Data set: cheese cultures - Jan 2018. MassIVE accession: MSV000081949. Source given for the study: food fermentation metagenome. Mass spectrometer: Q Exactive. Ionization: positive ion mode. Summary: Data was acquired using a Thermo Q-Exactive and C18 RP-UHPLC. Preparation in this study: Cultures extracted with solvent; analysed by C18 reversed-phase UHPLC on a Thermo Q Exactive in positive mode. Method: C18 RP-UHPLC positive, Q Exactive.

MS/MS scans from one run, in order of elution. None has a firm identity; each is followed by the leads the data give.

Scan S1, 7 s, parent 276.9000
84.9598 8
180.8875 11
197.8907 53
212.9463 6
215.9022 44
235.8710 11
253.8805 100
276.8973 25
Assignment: Likely inorganic or metal-containing ion.

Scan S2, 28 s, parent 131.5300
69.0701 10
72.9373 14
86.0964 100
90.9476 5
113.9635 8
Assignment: Formula: undetermined. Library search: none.

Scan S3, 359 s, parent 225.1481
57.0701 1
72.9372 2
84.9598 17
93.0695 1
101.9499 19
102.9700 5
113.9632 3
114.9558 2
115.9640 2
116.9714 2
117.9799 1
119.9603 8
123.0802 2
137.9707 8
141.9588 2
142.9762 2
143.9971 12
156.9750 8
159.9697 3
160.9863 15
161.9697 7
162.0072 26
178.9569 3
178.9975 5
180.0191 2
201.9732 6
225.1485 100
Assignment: Best ion formula, uncertain: C13H21O3+. The call may need more than this one scan.

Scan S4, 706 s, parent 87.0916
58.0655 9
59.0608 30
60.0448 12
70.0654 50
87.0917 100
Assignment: C4H11N2+; most likely C4H10N2 as [M+H]+. No structure assigned.
Peaks:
  58.0655 = C3H8N+
  59.0608 = C2H7N2+
  70.0654 = C4H8N+
  87.0917 = C4H11N2+ (precursor)
Candidates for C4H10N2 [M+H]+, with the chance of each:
  Piperazine, C1CNCCN1, p=0.40
  2-methylazetidin-2-amine, CC1(N)CCN1, p=0.05
  pyrrolidin-3-amine, NC1CCNC1, p=0.04
  other, p=0.51
